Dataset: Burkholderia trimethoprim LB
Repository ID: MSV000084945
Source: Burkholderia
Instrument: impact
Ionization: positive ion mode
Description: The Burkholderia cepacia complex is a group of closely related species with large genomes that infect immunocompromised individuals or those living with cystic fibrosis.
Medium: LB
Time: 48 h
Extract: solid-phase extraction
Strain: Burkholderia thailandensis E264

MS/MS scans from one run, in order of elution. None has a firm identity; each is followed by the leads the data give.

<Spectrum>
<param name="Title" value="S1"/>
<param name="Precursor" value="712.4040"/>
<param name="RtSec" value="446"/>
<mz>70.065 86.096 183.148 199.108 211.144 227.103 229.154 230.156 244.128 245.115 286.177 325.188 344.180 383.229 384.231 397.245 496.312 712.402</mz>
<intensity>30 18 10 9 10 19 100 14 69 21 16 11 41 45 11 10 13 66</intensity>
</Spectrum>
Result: Fragments with one fitting formula: 86.096 C5H12N+, 70.065 C4H8N+. Often a marker: 86.096 (leucine or isoleucine immonium), 70.065 (proline immonium); isomers are possible. Formula: undetermined. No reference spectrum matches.

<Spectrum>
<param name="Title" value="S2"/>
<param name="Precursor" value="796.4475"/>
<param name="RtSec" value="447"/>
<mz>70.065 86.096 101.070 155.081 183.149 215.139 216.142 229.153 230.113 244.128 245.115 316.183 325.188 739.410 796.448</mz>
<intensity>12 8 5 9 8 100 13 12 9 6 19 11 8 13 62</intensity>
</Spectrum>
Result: Fragments with one fitting formula: 101.070 C4H9N2O+, 86.096 C5H12N+, 70.065 C4H8N+. Formula: undetermined. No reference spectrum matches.

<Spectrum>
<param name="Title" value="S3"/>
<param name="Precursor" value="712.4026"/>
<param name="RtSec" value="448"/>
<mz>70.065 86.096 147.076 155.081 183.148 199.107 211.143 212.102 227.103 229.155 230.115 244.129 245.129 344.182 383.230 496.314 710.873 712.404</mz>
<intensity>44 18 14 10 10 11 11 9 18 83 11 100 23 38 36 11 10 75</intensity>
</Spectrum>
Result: Fragments with one fitting formula: 147.076 C5H11N2O3+, 86.096 C5H12N+, 70.065 C4H8N+. Often a marker: 86.096 (leucine or isoleucine immonium), 70.065 (proline immonium); isomers are possible. Formula: undetermined. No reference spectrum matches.

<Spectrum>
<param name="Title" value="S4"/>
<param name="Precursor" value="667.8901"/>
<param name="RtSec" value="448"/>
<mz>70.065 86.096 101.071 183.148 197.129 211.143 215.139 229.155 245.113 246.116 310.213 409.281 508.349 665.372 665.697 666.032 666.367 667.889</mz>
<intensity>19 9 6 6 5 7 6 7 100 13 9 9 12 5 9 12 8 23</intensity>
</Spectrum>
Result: Fragments with one fitting formula: 101.071 C4H9N2O+, 86.096 C5H12N+, 70.065 C4H8N+. Often a marker: 70.065 (proline immonium); isomers are possible. Formula: undetermined. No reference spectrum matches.

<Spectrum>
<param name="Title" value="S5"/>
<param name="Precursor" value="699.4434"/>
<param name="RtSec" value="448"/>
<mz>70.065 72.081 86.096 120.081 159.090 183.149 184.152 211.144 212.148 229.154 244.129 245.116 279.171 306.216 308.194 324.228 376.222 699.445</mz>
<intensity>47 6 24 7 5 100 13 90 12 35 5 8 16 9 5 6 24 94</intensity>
<annotation>"C4H8N+" "C4H10N+" "C5H12N+" "" "C10H11N2+" "" "" "" "" "C11H21N2O3+" "C10H18N3O4+" "" "C15H23N2O3+" "C17H28N3O2+" "" "C17H30N3O3+" "C20H30N3O4+" "C37H59N6O7+ precursor"</annotation>
</Spectrum>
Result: C37H59N6O7+; most likely C37H58N6O7 as [M+H]+. No structure assigned. (p = 0.76)

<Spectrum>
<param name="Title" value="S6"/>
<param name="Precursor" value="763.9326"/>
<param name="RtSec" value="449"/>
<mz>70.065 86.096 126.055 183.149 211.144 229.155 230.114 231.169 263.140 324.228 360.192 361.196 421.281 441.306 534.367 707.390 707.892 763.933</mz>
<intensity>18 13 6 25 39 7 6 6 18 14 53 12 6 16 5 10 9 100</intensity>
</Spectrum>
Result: Fragments with one fitting formula: 86.096 C5H12N+, 70.065 C4H8N+. Often a marker: 86.096 (leucine or isoleucine immonium), 70.065 (proline immonium); isomers are possible. Formula: undetermined. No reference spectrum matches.

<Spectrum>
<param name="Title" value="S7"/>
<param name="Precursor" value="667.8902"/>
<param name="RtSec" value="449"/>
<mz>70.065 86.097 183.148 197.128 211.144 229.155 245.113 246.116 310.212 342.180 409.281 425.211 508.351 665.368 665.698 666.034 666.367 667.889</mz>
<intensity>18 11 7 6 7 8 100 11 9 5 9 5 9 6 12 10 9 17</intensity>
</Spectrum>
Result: Fragments with one fitting formula: 86.097 C5H12N+, 70.065 C4H8N+. Often a marker: 70.065 (proline immonium); isomers are possible. Formula: undetermined. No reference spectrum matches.

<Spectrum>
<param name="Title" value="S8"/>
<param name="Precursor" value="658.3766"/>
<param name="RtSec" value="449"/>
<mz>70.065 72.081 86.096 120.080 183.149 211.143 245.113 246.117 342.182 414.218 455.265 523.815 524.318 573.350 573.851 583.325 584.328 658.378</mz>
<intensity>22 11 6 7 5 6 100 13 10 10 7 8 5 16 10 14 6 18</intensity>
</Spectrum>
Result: Fragments with one fitting formula: 86.096 C5H12N+, 72.081 C4H10N+, 70.065 C4H8N+. Often a marker: 70.065 (proline immonium); isomers are possible. Formula: undetermined. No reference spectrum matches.

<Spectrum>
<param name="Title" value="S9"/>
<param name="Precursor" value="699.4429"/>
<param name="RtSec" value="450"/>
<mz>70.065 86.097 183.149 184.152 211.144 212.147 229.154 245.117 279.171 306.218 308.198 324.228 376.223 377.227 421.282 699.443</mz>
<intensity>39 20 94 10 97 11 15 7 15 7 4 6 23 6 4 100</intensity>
<annotation>"C4H8N+" "C5H12N+" "" "" "" "" "C11H21N2O3+" "C15H17O3+" "C15H23N2O3+" "C17H28N3O2+" "" "C17H30N3O3+" "C20H30N3O4+" "" "" "C37H59N6O7+ precursor"</annotation>
</Spectrum>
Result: C37H59N6O7+; most likely C37H58N6O7 as [M+H]+. No structure assigned. (p = 0.76)

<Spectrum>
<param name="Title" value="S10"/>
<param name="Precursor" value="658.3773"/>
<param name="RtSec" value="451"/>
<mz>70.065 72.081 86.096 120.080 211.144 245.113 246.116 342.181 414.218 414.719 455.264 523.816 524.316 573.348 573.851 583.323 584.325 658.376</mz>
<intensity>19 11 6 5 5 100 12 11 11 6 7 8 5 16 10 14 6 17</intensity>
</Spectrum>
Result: Fragments with one fitting formula: 86.096 C5H12N+, 72.081 C4H10N+, 70.065 C4H8N+. Often a marker: 70.065 (proline immonium); isomers are possible. Formula: undetermined. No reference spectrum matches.

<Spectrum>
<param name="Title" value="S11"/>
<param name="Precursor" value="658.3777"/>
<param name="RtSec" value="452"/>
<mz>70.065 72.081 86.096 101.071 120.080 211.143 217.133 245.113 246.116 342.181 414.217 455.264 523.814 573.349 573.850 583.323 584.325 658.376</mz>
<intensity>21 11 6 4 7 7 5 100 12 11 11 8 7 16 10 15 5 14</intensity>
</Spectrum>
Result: Fragments with one fitting formula: 86.096 C5H12N+, 72.081 C4H10N+, 70.065 C4H8N+. Often a marker: 70.065 (proline immonium); isomers are possible. Formula: undetermined. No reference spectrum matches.

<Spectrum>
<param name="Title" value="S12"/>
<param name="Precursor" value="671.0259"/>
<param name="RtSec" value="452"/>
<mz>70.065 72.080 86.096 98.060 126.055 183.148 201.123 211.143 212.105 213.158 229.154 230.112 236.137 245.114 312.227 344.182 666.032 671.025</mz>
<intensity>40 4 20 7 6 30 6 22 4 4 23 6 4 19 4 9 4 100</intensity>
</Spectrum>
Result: Fragments with one fitting formula: 86.096 C5H12N+, 72.080 C4H10N+, 70.065 C4H8N+. Often a marker: 86.096 (leucine or isoleucine immonium), 70.065 (proline immonium); isomers are possible. Formula: undetermined. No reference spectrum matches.

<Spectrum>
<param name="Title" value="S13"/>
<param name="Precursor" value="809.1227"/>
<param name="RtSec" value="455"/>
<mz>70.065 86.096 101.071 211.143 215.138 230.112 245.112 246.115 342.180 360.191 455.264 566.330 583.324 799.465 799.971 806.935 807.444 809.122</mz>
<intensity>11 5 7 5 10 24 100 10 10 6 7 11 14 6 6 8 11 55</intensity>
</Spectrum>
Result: Fragments with one fitting formula: 101.071 C4H9N2O+, 86.096 C5H12N+, 70.065 C4H8N+. Formula: undetermined. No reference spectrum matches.

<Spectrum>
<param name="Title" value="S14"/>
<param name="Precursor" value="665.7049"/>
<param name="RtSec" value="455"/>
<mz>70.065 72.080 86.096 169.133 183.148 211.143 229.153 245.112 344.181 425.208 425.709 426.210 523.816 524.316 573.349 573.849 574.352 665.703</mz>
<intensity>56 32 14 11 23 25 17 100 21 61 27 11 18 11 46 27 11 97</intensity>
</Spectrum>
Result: Fragments with one fitting formula: 86.096 C5H12N+, 72.080 C4H10N+, 70.065 C4H8N+. Often a marker: 70.065 (proline immonium); isomers are possible. Formula: undetermined. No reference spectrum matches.

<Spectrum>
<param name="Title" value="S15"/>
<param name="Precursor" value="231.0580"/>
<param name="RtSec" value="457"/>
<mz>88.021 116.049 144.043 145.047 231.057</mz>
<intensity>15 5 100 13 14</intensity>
<annotation>"C3H6NS+" "C8H6N+" "C9H6NO+ (C3H5NS lost)" "" "C12H11N2OS+ precursor"</annotation>
</Spectrum>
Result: Tentatively 3-(4,5-dihydro-1,3-thiazole-2-carbonyl)-1H-indole, O=C(C1=NCCS1)c1c[nH]c2ccccc12 (C12H10N2OS, [M+H]+). (p = 0.56).
Candidates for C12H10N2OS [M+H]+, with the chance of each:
- 3-(4,5-dihydro-1,3-thiazole-2-carbonyl)-1H-indole, O=C(C1=NCCS1)c1c[nH]c2ccccc12: 0.56
- other: 0.44

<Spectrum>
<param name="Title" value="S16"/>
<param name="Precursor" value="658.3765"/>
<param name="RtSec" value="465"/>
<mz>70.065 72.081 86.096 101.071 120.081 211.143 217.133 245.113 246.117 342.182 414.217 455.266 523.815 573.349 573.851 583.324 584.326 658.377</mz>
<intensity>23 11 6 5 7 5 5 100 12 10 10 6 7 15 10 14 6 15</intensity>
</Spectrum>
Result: Fragments with one fitting formula: 101.071 C4H9N2O+, 86.096 C5H12N+, 72.081 C4H10N+, 70.065 C4H8N+. Often a marker: 70.065 (proline immonium); isomers are possible. Formula: undetermined. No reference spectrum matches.

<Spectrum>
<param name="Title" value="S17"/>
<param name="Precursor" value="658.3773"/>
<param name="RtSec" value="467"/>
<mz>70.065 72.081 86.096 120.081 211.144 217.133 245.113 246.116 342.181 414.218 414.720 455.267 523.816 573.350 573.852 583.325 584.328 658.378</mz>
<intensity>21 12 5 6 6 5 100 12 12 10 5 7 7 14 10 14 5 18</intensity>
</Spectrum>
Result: Fragments with one fitting formula: 86.096 C5H12N+, 72.081 C4H10N+, 70.065 C4H8N+. Often a marker: 70.065 (proline immonium); isomers are possible. Formula: undetermined. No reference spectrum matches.

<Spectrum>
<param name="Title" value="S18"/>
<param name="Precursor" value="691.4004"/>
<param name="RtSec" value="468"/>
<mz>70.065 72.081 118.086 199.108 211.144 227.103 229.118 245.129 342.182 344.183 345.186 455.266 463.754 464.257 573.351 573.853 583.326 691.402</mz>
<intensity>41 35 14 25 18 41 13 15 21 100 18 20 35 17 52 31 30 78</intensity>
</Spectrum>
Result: Fragments with one fitting formula: 118.086 C5H12NO2+, 72.081 C4H10N+, 70.065 C4H8N+. Often a marker: 70.065 (proline immonium); isomers are possible. Formula: undetermined. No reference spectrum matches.

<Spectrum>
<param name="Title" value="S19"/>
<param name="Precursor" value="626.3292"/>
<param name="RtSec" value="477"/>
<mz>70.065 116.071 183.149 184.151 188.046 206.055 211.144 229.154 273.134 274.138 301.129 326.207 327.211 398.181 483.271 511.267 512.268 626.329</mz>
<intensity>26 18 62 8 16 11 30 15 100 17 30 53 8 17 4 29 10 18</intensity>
<annotation>"C4H8N+" "C5H10NO2+" "" "" "C9H6N3O2+" "C9H8N3O3+" "" "C11H21N2O3+" "" "" "" "" "" "C20H24N5O4+" "" "" "" "C31H44N7O7+ precursor"</annotation>
</Spectrum>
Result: C31H44N7O7+; most likely C31H43N7O7 as [M+H]+. No structure assigned. (p = 0.75)

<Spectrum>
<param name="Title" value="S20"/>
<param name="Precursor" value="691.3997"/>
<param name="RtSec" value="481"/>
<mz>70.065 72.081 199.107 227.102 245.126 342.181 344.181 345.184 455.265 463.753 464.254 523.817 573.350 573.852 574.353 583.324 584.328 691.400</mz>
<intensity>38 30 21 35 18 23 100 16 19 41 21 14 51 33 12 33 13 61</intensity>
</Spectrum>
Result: Fragments with one fitting formula: 72.081 C4H10N+, 70.065 C4H8N+. Often a marker: 70.065 (proline immonium); isomers are possible. Formula: undetermined. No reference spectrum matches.

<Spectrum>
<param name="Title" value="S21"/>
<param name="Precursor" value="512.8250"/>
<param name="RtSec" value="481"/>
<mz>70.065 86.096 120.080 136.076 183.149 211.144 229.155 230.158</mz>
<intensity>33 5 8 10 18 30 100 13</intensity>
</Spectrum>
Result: Fragments with one fitting formula: 86.096 C5H12N+, 70.065 C4H8N+. Often a marker: 70.065 (proline immonium); isomers are possible. Formula: undetermined. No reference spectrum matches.

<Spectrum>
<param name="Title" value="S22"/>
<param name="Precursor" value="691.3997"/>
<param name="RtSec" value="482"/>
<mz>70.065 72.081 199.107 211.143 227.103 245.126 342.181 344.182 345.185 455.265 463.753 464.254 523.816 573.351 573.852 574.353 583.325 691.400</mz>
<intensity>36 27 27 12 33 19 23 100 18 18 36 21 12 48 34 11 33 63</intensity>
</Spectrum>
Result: Fragments with one fitting formula: 72.081 C4H10N+, 70.065 C4H8N+. Often a marker: 70.065 (proline immonium); isomers are possible. Formula: undetermined. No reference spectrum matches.

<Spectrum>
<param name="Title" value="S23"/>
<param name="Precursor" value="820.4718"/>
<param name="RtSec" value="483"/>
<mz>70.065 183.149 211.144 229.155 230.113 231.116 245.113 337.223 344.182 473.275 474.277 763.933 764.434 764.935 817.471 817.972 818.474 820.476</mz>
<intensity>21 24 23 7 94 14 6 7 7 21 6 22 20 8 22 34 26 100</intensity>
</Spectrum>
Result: Fragments with one fitting formula: 70.065 C4H8N+. Often a marker: 70.065 (proline immonium); isomers are possible. Formula: undetermined. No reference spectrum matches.

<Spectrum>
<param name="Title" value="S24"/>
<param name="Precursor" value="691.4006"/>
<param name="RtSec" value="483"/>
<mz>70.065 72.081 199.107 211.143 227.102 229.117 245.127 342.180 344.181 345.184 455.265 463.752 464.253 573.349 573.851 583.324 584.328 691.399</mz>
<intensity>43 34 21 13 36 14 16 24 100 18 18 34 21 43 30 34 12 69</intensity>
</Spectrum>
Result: Fragments with one fitting formula: 72.081 C4H10N+, 70.065 C4H8N+. Often a marker: 70.065 (proline immonium); isomers are possible. Formula: undetermined. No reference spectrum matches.

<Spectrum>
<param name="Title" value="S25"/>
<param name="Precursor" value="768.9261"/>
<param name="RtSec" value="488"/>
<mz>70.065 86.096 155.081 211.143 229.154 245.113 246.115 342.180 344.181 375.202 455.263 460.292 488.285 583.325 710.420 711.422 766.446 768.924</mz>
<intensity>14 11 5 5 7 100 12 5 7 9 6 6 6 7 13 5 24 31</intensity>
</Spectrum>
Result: Fragments with one fitting formula: 86.096 C5H12N+, 70.065 C4H8N+. Formula: undetermined. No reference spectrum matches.
